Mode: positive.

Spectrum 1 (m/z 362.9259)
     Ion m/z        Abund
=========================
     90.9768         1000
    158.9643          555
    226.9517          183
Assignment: Likely salt cluster ion: C5H5O10Na6+. RT 588 s.

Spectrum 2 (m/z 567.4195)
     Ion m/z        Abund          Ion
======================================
     95.0856          441     C7H11+
    113.0963          258    C7H13O+
    119.0856          410     C9H11+
    121.1012          273     C9H13+
    133.0649         1000     C9H9O+
    133.1012          219    C10H13+
    139.1118          866    C9H15O+
    145.1012          291    C11H13+
    147.1170          223    C11H15+
    157.1014          446    C12H13+
    159.1171          257    C12H15+
    199.1481          229    C15H19+
    203.1433          732   C14H19O+
    205.1595          255   C14H21O+
Assignment: [M+H]+ of C40H54O2; a weak lead is 4'-hydroxyechinenone, CC(C=CC=C(C)C=CC1=C(C)C(=O)CCC1(C)C)=CC=CC=C(C)C=CC=C(C)C=CC1=C(C)C(O)CCC1(C)C or something close to it. Likely class: Prenol lipids. RT 596 s.
Possible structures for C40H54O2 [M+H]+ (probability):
3'-Hydroxyechinenone, CC(C=CC=C(C)C=CC1=C(C)CC(O)CC1(C)C)=CC=CC=C(C)C=CC=C(C)C=CC1=C(C)C(=O)CCC1(C)C (0.17)
4'-hydroxyechinenone, CC(C=CC=C(C)C=CC1=C(C)C(=O)CCC1(C)C)=CC=CC=C(C)C=CC=C(C)C=CC1=C(C)C(O)CCC1(C)C (0.10)
CC(C=CC=C(C)C=CC1=C(C)C(=O)CCC1(C)C)=CC=CC=C(C)C=CC=C(C)C=CC1=C(C)CCC(O)C1(C)C (0.04)
other (0.69)

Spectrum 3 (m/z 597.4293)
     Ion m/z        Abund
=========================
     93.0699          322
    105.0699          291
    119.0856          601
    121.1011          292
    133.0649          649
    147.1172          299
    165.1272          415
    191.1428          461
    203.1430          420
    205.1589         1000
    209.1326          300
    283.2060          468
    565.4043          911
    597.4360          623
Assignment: Precursor loses CH4O to 565.4043. Fragments with one fitting formula: 147.1172 C11H15+, 121.1011 C9H13+, 119.0856 C9H11+, 105.0699 C8H9+, 93.0699 C7H9+. Ranked ion formulas (unconfirmed): C41H57O3+ (score 0.34, explains 100%); C34H62O6P+ (score 0.25, explains 100%). RT 598 s.

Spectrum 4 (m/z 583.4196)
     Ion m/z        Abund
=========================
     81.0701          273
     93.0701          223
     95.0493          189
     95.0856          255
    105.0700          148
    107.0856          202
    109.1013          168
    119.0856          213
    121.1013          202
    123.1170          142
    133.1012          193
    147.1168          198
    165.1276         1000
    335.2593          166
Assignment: Fragments with one fitting formula: 165.1276 C11H17O+, 147.1168 C11H15+, 133.1012 C10H13+, 123.1170 C9H15+, 121.1013 C9H13+, 119.0856 C9H11+, 109.1013 C8H13+, 107.0856 C8H11+, 105.0700 C8H9+, 95.0856 C7H11+, 95.0493 C6H7O+, 93.0701 C7H9+, 81.0701 C6H9+. Ranked ion formulas (unconfirmed): C33H59O8+ (score 0.45, explains 100%). RT 600 s.

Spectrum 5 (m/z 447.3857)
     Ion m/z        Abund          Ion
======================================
     83.0494          214     C5H7O+
     85.1013          104     C6H13+
     93.0701           34      C7H9+
     95.0857           33     C7H11+
    121.0648          160     C8H9O+
    127.0757           71   C7H11O2+
    135.0806           37    C9H11O+
    137.0962           58    C9H13O+
    139.0755          291   C8H11O2+
    149.0236           88
    153.0914           34   C9H13O2+
    163.0752           67  C10H11O2+
    181.0861          147  C10H13O3+
    447.3839         1000 C29H51O3+ precursor
Assignment: C29H51O3+; most likely C29H50O3 as [M+H]+. No structure assigned. RT 608 s.
Possible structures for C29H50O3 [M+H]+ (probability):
CC1=C(C)C(=O)C2(CCC(C)CCCC(C)CCCC(C)CCCC(C)C)OC2(C)C1=O (0.11)
Tocopherylquinone, CC1=C(C)C(=O)C(CCC(C)(O)CCCC(C)CCCC(C)CCCC(C)C)=C(C)C1=O (0.08)
CC1=C(C)C2=C(CCC(C)(CCCC(C)CCCC(C)CCCC(C)C)O2)C(C)(O)C1=O (0.05)
other (0.76)

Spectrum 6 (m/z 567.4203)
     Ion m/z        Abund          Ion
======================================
     95.0856          427     C7H11+
    105.0699          224      C8H9+
    109.1015          222     C8H13+
    113.0962          247    C7H13O+
    119.0858          462     C9H11+
    121.1013          305     C9H13+
    133.0649         1000     C9H9O+
    133.1012          262    C10H13+
    139.1119          740    C9H15O+
    145.1014          257    C11H13+
    147.1168          239    C11H15+
    157.1014          347    C12H13+
    159.1170          260    C12H15+
    203.1432          755   C14H19O+
Assignment: [M+H]+ of C40H54O2; a weak lead is 4'-hydroxyechinenone, CC(C=CC=C(C)C=CC1=C(C)C(=O)CCC1(C)C)=CC=CC=C(C)C=CC=C(C)C=CC1=C(C)C(O)CCC1(C)C or something close to it. Likely class: Prenol lipids. RT 612 s.
Possible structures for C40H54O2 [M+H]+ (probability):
3'-Hydroxyechinenone, CC(C=CC=C(C)C=CC1=C(C)CC(O)CC1(C)C)=CC=CC=C(C)C=CC=C(C)C=CC1=C(C)C(=O)CCC1(C)C (0.17)
4'-hydroxyechinenone, CC(C=CC=C(C)C=CC1=C(C)C(=O)CCC1(C)C)=CC=CC=C(C)C=CC=C(C)C=CC1=C(C)C(O)CCC1(C)C (0.10)
CC(C=CC=C(C)C=CC1=C(C)C(=O)CCC1(C)C)=CC=CC=C(C)C=CC=C(C)C=CC1=C(C)CCC(O)C1(C)C (0.04)
other (0.69)

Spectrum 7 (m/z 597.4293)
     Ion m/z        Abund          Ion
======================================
     95.0857          246     C7H11+
    107.0857          293     C8H11+
    111.1169          260     C8H15+
    119.0856          382     C9H11+
    121.1017          197     C9H13+
    133.0649          316     C9H9O+
    133.1008          200    C10H13+
    147.1168          207    C11H15+
    157.1017          224    C12H13+
    165.1275         1000   C11H17O+
    203.1430          257   C14H19O+
    205.1590          286   C14H21O+
    565.4045          278 C40H53O2+ loss of CH4O
    597.4299          396 C41H57O3+ precursor
Assignment: Best ion formula, uncertain: C41H57O3+. RT 612 s.
Possible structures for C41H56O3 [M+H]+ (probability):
COC(C)(C)C(O)C=CC(C)=CC=CC(C)=CC=CC(C)=CC=CC=C(C)C=CC=C(C)C=CC1=C(C)C(=O)CCC1(C)C (in silico) (0.06)
2'-methoxy-1'-hydroxy-beta,psi-caroten-4-one, COC(C=CC(C)=CC=CC(C)=CC=CC(C)=CC=CC=C(C)C=CC=C(C)C=CC1=C(C)C(=O)CCC1(C)C)C(C)(C)O (0.05)
other (0.89)

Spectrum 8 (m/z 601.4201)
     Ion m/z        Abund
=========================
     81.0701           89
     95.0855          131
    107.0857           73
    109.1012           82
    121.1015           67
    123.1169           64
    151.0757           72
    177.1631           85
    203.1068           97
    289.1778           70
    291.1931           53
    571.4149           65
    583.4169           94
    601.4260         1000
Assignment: Fragments with one fitting formula: 123.1169 C9H15+, 121.1015 C9H13+, 109.1012 C8H13+, 107.0857 C8H11+, 95.0855 C7H11+, 81.0701 C6H9+. RT 613 s.

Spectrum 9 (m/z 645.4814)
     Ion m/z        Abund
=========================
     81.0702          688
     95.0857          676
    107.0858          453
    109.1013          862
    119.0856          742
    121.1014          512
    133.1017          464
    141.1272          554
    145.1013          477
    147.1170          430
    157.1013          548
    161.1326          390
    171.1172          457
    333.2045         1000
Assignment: Fragments with one fitting formula: 171.1172 C13H15+, 161.1326 C12H17+, 157.1013 C12H13+, 147.1170 C11H15+, 145.1013 C11H13+, 133.1017 C10H13+, 121.1014 C9H13+, 119.0856 C9H11+, 109.1013 C8H13+, 107.0858 C8H11+, 95.0857 C7H11+, 81.0702 C6H9+. RT 624 s.

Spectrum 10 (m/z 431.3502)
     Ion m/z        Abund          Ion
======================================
     81.0701           77      C6H9+
     85.1013          115     C6H13+
     95.0855           67     C7H11+
    151.0756          226   C9H11O2+
    158.9644           67
    165.0546           67    C9H9O3+
    165.0913           83  C10H13O2+
    167.0704         1000   C9H11O3+
    177.0909           78  C11H13O2+
    189.0914          113  C12H13O2+
    193.0857          136  C11H13O3+
    203.1069           89  C13H15O2+
    207.1017          142  C12H15O3+
    431.3510          415 C28H47O3+ precursor
Assignment: Best ion formula, uncertain: C28H47O3+. RT 626 s.
Possible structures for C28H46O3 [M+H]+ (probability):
CC(=CCC1=C(O)C(C)=C(C)C(=O)C1=O)CCCC(C)CCCC(C)CCCC(C)C (0.14)
CC1=C(C)C2=C(CCC(C)(CCCC(C)CCCC(C)CCCC(C)C)O2)C(=O)C1=O (0.12)
other (0.74)

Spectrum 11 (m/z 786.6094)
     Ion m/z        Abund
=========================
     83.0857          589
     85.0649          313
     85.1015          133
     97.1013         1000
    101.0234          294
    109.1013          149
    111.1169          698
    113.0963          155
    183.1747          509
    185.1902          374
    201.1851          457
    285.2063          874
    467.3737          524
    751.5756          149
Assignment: Fragments with one fitting formula: 113.0963 C7H13O+, 111.1169 C8H15+, 109.1013 C8H13+, 101.0234 C4H5O3+, 97.1013 C7H13+, 85.1015 C6H13+, 85.0649 C5H9O+, 83.0857 C6H11+. RT 649 s.

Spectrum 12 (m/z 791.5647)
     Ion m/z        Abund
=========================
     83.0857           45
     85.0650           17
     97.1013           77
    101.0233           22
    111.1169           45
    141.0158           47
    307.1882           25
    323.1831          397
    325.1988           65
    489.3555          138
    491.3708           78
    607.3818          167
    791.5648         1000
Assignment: Fragments with one fitting formula: 111.1169 C8H15+, 101.0233 C4H5O3+, 97.1013 C7H13+, 83.0857 C6H11+. RT 650 s.

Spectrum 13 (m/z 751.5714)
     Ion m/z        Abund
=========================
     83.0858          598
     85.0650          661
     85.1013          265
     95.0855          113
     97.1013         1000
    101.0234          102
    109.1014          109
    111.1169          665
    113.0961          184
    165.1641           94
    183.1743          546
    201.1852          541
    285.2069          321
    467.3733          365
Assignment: Ranked ion formulas (unconfirmed): C44H79O9+ (score 0.81, explains 95%). Top candidate: [M+H]+ of C44H78O9. Under C44H79O9+: assigned ions: 467.3733 C28H51O5+, 285.2069 C16H29O4+, 201.1852 C12H25O2+, 183.1743 C12H23O+, 165.1641 C12H21+, 113.0961 C7H13O+, 111.1169 C8H15+, 109.1014 C8H13+, 101.0234 C4H5O3+, 97.1013 C7H13+, 95.0855 C7H11+, 85.1013 C6H13+, 85.0650 C5H9O+, 83.0858 C6H11+. RT 652 s.

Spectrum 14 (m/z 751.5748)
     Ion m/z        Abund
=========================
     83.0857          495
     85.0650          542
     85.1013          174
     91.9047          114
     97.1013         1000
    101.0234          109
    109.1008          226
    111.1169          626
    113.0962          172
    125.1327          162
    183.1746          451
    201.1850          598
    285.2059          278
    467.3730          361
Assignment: Fragments with one fitting formula: 125.1327 C9H17+, 113.0962 C7H13O+, 111.1169 C8H15+, 109.1008 C8H13+, 101.0234 C4H5O3+, 97.1013 C7H13+, 85.1013 C6H13+, 85.0650 C5H9O+, 83.0857 C6H11+. Ranked ion formulas (unconfirmed): C44H79O9+ (score 0.34, explains 89%). RT 653 s.

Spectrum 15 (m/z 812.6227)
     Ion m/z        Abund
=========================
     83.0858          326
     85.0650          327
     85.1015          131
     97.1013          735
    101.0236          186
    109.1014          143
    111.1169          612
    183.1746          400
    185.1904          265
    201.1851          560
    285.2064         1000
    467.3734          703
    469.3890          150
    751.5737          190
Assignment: Fragments with one fitting formula: 111.1169 C8H15+, 109.1014 C8H13+, 101.0236 C4H5O3+, 97.1013 C7H13+, 85.1015 C6H13+, 85.0650 C5H9O+, 83.0858 C6H11+. RT 653 s.

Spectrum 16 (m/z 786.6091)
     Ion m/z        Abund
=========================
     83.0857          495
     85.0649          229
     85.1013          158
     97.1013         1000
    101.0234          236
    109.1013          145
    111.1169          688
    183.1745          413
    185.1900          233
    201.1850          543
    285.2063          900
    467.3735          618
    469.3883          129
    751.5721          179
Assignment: Precursor loses H2O + NH3 to 751.5721. Fragments with one fitting formula: 111.1169 C8H15+, 109.1013 C8H13+, 101.0234 C4H5O3+, 97.1013 C7H13+, 85.1013 C6H13+, 85.0649 C5H9O+, 83.0857 C6H11+. RT 655 s.

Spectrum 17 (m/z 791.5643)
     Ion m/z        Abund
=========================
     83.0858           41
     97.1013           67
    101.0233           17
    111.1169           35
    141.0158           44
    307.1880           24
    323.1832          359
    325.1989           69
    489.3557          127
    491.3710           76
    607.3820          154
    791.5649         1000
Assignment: Fragments with one fitting formula: 111.1169 C8H15+, 97.1013 C7H13+, 83.0858 C6H11+. RT 656 s.

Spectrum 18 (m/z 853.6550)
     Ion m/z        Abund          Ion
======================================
     91.9025           82
     91.9075           44
    178.8393           60
    185.8312           52
    291.1935          121 C16H28NaO3+
    557.3866           69  C34H53O6+
    585.4497          239
    597.4121           84 C35H58NaO6+
    823.2883           64
    853.6527         1000 C51H90NaO8+ precursor
Assignment: Best ion formula, uncertain: C51H90NaO8+. RT 657 s.

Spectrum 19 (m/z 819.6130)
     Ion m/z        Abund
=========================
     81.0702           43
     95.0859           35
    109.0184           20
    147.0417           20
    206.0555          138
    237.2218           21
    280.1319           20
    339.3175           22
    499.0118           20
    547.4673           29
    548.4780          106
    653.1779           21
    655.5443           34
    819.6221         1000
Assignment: Fragments with one fitting formula: 95.0859 C7H11+, 81.0702 C6H9+. RT 661 s.

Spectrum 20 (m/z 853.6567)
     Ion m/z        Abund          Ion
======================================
     91.9057           30
    109.1009           31     C8H13+
    121.1019           30     C9H13+
    127.1503           26
    141.1267           30    C9H17O+
    291.1931          175 C16H28NaO3+
    471.4012           26
    489.9496           29
    585.4498          371
    597.4149          138 C35H58NaO6+
    853.6539         1000 C51H90NaO8+ precursor
Assignment: Best ion formula, uncertain: C51H90NaO8+. RT 662 s.

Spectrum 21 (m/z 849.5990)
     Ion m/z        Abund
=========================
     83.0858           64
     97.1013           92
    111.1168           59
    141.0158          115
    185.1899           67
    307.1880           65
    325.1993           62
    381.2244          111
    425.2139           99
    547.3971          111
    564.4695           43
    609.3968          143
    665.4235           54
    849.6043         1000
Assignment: Fragments with one fitting formula: 111.1168 C8H15+, 97.1013 C7H13+, 83.0858 C6H11+. RT 666 s.

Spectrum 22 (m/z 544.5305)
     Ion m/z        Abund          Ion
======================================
     75.0443          118    C3H7O2+
     81.0701          917      C6H9+
     83.0857          211     C6H11+
     85.1013          122     C6H13+
     95.0856          636     C7H11+
     97.1012          164     C7H13+
     99.0806          301    C6H11O+
    109.1012          284     C8H13+
    123.1169          143     C9H15+
    137.1328          114    C10H17+
    151.1482          134    C11H19+
    225.2216         1000   C15H29O+
    243.2324          165  C15H31O2+
    317.2674          140
Assignment: C33H70NO4+; most likely C33H66O4 as [M+NH4]+. No structure assigned. Likely class: Glycerolipids. RT 666 s.

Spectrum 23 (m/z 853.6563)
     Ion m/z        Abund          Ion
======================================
    109.1008           40     C8H13+
    125.0962           49    C8H13O+
    228.2397           41
    268.1480           46
    291.1937          145 C16H28NaO3+
    310.2769           41
    331.2253           49 C19H32NaO3+
    585.4508          326
    597.4123           99 C35H58NaO6+
    657.3060           48
    853.6541         1000 C51H90NaO8+ precursor
Assignment: Best ion formula, uncertain: C51H90NaO8+. RT 668 s.

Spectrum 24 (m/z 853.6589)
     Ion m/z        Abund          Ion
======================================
     91.9015           47
    141.0962           50
    173.1320           42    C13H17+
    291.1941          203 C16H28NaO3+
    292.0447           48
    389.7762           46
    542.0070           46
    585.4509          361
    597.4108          120 C35H58NaO6+
    853.6526         1000 C51H90NaO8+ precursor
Assignment: Best ion formula, uncertain: C51H90NaO8+. RT 670 s.

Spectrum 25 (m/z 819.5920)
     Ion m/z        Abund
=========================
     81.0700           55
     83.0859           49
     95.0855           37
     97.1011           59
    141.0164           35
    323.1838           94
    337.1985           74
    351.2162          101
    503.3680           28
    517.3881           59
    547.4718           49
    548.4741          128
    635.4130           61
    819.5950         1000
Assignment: Fragments with one fitting formula: 97.1011 C7H13+, 95.0855 C7H11+, 83.0859 C6H11+, 81.0700 C6H9+. RT 672 s.

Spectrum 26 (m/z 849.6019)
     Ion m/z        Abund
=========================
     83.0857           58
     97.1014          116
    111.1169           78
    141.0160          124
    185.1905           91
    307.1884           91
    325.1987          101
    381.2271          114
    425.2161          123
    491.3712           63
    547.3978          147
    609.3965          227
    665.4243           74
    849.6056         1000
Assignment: Fragments with one fitting formula: 111.1169 C8H15+, 97.1014 C7H13+, 83.0857 C6H11+. RT 672 s.

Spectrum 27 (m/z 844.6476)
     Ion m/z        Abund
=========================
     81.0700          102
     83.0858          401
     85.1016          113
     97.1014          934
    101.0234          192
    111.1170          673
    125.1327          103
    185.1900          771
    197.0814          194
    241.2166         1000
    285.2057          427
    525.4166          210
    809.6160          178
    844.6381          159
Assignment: Fragments with one fitting formula: 125.1327 C9H17+, 111.1170 C8H15+, 101.0234 C4H5O3+, 97.1014 C7H13+, 85.1016 C6H13+, 83.0858 C6H11+, 81.0700 C6H9+. RT 674 s.

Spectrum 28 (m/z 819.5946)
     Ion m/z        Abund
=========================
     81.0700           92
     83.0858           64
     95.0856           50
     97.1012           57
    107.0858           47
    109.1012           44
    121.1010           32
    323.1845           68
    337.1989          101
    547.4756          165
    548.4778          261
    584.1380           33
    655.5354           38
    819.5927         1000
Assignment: Fragments with one fitting formula: 121.1010 C9H13+, 109.1012 C8H13+, 107.0858 C8H11+, 97.1012 C7H13+, 95.0856 C7H11+, 83.0858 C6H11+, 81.0700 C6H9+. RT 676 s.

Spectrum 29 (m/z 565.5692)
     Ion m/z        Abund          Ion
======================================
     95.0859           60     C7H11+
    271.1447           50
    281.2956          299  C18H37N2+
    282.2795         1000  C18H36NO+
    299.3056          202 C18H39N2O+
    309.3265          287  C20H41N2+
    310.3106          921  C20H40NO+
    327.3374          194 C20H43N2O+
    565.5667          140 C36H73N2O2+ precursor
Assignment: [M+H]+ of C36H72N2O2; probably N-[2-(hexadecanoylamino)ethyl]octadecanamide, CCCCCCCCCCCCCCCCCC(=O)NCCNC(=O)CCCCCCCCCCCCCCC or a near isomer. Likely class: Fatty Acyls. RT 677 s.
Possible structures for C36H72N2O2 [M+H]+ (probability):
N-[2-(hexadecanoylamino)ethyl]octadecanamide, CCCCCCCCCCCCCCCCCC(=O)NCCNC(=O)CCCCCCCCCCCCCCC (0.73)
other (0.27)

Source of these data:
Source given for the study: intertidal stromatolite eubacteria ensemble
Mass spectrometer: Q Exactive
Preparation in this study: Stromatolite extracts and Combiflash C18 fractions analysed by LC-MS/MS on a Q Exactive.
Sample: setting: intertidal pool
Dataset: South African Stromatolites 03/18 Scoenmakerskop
